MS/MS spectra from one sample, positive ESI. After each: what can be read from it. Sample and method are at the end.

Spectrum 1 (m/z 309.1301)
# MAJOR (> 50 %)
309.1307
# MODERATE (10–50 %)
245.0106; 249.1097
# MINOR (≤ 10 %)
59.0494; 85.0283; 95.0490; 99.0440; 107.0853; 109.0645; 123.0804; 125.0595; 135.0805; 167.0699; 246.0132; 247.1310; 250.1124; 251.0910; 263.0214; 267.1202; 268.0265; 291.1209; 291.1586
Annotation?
The ion is C14H22NaO6+. This scan alone may not settle the call. Retention time: 2.5 min.

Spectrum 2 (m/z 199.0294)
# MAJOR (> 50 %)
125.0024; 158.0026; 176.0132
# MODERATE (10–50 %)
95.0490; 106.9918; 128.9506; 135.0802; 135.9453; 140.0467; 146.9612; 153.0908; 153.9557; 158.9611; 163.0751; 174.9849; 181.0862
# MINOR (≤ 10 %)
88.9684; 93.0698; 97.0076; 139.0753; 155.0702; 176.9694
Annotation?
No formula scored well. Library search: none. Retention time: 2.5 min.

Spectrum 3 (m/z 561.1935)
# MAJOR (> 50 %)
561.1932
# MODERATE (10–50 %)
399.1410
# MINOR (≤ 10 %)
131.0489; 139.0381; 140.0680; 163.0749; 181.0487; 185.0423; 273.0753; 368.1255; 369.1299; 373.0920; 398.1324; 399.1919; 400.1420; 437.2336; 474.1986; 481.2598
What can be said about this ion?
The ion is C26H34NaO12+. This scan alone may not settle the call. Retention time: 2.6 min.
Peak formulas, by exact mass: 131.0489 C9H7O+; 139.0381 C7H7O3+; 163.0749 C10H11O2+; 185.0423 C6H10NaO5+; 369.1299 C19H22NaO6+ (C7H12O6 lost); 398.1324 C20H23NaO7+•; 399.1410 C20H24NaO7+ (C6H10O5 lost); 561.1932 C26H34NaO12+ (precursor)

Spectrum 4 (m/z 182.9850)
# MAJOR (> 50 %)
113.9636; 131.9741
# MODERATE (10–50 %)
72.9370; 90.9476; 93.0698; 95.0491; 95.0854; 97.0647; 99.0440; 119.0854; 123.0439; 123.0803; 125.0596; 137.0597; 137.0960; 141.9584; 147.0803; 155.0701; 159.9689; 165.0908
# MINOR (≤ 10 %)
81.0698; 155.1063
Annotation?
Probably not a sample metabolite as such: iron adduct ion, FeC5H7N2O2+. Retention time: 2.6 min.

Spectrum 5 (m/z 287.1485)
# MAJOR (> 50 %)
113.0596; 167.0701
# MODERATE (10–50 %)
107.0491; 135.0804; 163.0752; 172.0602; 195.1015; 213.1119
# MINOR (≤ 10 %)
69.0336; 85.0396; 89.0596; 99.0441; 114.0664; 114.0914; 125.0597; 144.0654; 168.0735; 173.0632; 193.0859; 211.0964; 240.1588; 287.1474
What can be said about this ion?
Ion formula probably C14H23O6+. Retention time: 2.6 min.
Structure candidates for C14H22O6 [M+H]+, most likely first: C=C(C)C(=O)OCCOCCOCCOC(=O)C(=C)C, p=11%; something else, p=89%
Peak formulas, by exact mass: 69.0336 C4H5O+; 89.0596 C4H9O2+ (C10H14O4 lost); 99.0441 C5H7O2+ (C9H16O4 lost); 107.0491 C7H7O+ (C7H16O5 lost); 113.0596 C6H9O2+ (C8H14O4 lost); 135.0804 C9H11O+ (C5H12O5 lost); 167.0701 C9H11O3+ (C5H12O3 lost); 193.0859 C11H13O3+ (C3H10O3 lost); 195.1015 C11H15O3+ (C3H8O3 lost); 211.0964 C11H15O4+ (C3H8O2 lost); 213.1119 C11H17O4+ (C3H6O2 lost); 287.1474 C14H23O6+ (precursor)

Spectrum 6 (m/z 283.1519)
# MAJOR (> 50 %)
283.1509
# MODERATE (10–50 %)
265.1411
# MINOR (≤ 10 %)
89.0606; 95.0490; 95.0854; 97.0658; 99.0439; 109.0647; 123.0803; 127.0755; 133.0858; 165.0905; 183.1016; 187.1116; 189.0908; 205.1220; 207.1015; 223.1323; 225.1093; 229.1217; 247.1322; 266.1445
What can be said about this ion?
Neutral losses: H2O to 265.1411. Low-mass fragments fit 133.0858 C6H13O3+, 99.0439 C5H7O2+. Candidate ion formulas, none certain: C13H24NaO5+ (74% of fragment height). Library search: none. Retention time: 2.5 min.

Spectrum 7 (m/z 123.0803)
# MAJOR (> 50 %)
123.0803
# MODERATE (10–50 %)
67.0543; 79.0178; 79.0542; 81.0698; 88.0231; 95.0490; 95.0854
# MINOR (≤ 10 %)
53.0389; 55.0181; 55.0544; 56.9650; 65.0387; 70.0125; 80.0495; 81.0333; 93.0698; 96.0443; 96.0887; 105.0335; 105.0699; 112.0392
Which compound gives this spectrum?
Ion C8H11O+, likely [M+H]+ of C8H10O; structure open. Retention time: 2.5 min.
Peak formulas, by exact mass: 53.0389 C4H5+ (C4H6O lost); 55.0181 C3H3O+ (C5H8 lost); 55.0544 C4H7+ (C4H4O lost); 67.0543 C5H7+ (C3H4O lost); 79.0178 C5H3O+ (C3H8 lost); 79.0542 C6H7+ (C2H4O lost); 81.0333 C5H5O+ (C3H6 lost); 81.0698 C6H9+ (C2H2O lost); 93.0698 C7H9+ (CH2O lost); 95.0490 C6H7O+ (C2H4 lost); 95.0854 C7H11+ (CO lost); 105.0699 C8H9+ (H2O lost); 123.0803 C8H11O+ (precursor)

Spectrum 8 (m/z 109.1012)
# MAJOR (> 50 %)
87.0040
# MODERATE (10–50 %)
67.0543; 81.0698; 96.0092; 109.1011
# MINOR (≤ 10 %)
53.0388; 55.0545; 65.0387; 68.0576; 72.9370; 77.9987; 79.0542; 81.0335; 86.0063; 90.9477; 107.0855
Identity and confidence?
The ion is C8H13+. Retention time: 2.6 min.

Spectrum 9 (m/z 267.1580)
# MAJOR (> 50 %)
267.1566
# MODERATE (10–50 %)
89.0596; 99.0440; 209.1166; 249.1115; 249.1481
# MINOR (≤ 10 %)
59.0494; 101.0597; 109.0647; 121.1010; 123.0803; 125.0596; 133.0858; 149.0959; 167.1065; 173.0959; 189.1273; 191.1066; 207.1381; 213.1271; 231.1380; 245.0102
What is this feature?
Neutral losses: H2O to 249.1481, 2 H2O to 231.1380, C2H4O2 to 207.1381, C6H10O4 to 121.1010. Candidate ion formulas, none certain: C15H23O4+ (89% of fragment height). If C15H23O4+: assigned ions: 249.1481 C15H21O3+, 231.1380 C15H19O2+, 213.1271 C15H17O+, 209.1166 C12H17O3+, 207.1381 C13H19O2+, 191.1066 C12H15O2+, 189.1273 C13H17O+, 173.0959 C12H13O+, 167.1065 C10H15O2+, 149.0959 C10H13O+, 125.0596 C7H9O2+, 123.0803 C8H11O+, 121.1010 C9H13+, 109.0647 C7H9O+, 101.0597 C5H9O2+, 99.0440 C5H7O2+, 59.0494 C3H7O+. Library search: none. Retention time: 2.6 min.

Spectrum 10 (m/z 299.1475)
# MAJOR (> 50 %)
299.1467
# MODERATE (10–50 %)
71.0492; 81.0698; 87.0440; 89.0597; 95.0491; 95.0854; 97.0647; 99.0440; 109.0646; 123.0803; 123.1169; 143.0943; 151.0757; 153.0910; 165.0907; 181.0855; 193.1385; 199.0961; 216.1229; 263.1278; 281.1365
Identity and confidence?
Neutral losses: H2O to 281.1365, C6H10O4 to 153.0910. Low-mass fragments fit 153.0910 C9H13O2+, 151.0757 C9H11O2+, 123.1169 C9H15+, 123.0803 C8H11O+, 109.0646 C7H9O+, 99.0440 C5H7O2+, 97.0647 C6H9O+, 95.0854 C7H11+, 95.0491 C6H7O+, 89.0597 C4H9O2+, 87.0440 C4H7O2+, 81.0698 C6H9+, 71.0492 C4H7O+. Often a marker: 89.0597 (polyethylene glycol unit); isomers are possible. No formula scored well. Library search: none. Retention time: 2.6 min.

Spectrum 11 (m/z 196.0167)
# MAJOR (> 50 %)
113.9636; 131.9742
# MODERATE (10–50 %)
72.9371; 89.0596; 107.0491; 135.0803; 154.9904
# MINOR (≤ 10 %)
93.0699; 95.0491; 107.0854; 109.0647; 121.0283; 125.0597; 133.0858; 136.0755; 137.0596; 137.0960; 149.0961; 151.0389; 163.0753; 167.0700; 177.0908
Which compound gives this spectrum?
Probably not a sample metabolite as such: iron adduct ion, FeC6H10N3O+. Retention time: 2.5 min.

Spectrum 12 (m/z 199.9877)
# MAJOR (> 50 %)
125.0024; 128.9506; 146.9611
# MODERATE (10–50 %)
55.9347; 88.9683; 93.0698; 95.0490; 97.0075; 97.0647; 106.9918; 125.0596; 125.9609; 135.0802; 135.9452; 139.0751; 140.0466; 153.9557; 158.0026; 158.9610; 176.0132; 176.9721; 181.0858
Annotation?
Probably not a sample metabolite as such: iron adduct ion, FeC5H8N2O3+. Retention time: 2.6 min.

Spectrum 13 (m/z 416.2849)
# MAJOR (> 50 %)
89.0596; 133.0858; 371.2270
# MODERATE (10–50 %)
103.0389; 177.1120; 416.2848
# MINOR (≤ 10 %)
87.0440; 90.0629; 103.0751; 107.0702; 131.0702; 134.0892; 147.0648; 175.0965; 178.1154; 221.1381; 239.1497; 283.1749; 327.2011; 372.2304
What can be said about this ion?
Ion C18H42NO9+, likely [M+NH4]+ of C18H38O9; structure open. Class: Organooxygen compounds. Retention time: 2.6 min.
Structure candidates for C18H38O9 [M+NH4]+, most likely first: 3,6,9,12,15,18,21,24-octaoxahexacosan-1-ol, CCOCCOCCOCCOCCOCCOCCOCCOCCO, p=41%; something else, p=59%
Peak formulas, by exact mass: 87.0440 C4H7O2+; 89.0596 C4H9O2+; 103.0389 C4H7O3+; 133.0858 C6H13O3+; 177.1120 C8H17O4+; 221.1381 C10H21O5+ (C8H21NO4 lost); 283.1749 C12H27O7+ (C6H15NO2 lost); 327.2011 C14H31O8+ (C4H11NO lost); 371.2270 C16H35O9+ (C2H7N lost); 416.2848 C18H42NO9+ (precursor)

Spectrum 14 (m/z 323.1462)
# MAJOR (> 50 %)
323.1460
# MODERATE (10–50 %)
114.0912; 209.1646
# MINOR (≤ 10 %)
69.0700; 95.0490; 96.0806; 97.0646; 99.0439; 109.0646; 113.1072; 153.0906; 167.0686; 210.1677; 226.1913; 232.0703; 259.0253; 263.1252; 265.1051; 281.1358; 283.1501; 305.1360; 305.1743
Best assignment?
Ion C15H24NaO6+, likely [M+Na]+ of C15H24O6; structure open. Retention time: 2.6 min.

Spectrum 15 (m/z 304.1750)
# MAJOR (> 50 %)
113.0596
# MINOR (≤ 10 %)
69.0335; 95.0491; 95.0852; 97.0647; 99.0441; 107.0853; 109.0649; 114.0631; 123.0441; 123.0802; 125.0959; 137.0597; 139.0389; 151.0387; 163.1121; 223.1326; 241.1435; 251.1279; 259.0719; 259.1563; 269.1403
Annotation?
Tentatively C=C(C)C(=O)OCCOCCOCCOC(=O)C(=C)C (C14H22O6, [M+NH4]+). Retention time: 2.6 min.
Structure candidates for C14H22O6 [M+NH4]+, most likely first: C=C(C)C(=O)OCCOCCOCCOC(=O)C(=C)C, p=65%; 9,10-dihydro-(6R,11R,12R,14R)-colletodiol, CC1CC(O)C(O)CCC(=O)OC(C)CC=CC(=O)O1, p=3%; 8-[2-(2-methylprop-2-enoyloxy)ethoxy]-8-oxooctanoic acid, C=C(C)C(=O)OCCOC(=O)CCCCCCC(=O)O, p=3%; something else, p=29%
Peak formulas, by exact mass: 69.0335 C4H5O+; 113.0596 C6H9O2+ (C8H17NO4 lost); 137.0597 C8H9O2+ (C6H17NO4 lost); 139.0389 C7H7O3+ (C7H19NO3 lost)

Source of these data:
Source given for the study: built environment
Acquired on: Q Exactive
Study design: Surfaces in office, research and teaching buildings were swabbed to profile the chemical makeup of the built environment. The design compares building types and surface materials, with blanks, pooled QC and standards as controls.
This injection: setting: office building; extract: 50% ethanol; material: vinyl surface swab; surface location: elevatorFloor; method: C18 positive ESI Q Exactive Plus
Title: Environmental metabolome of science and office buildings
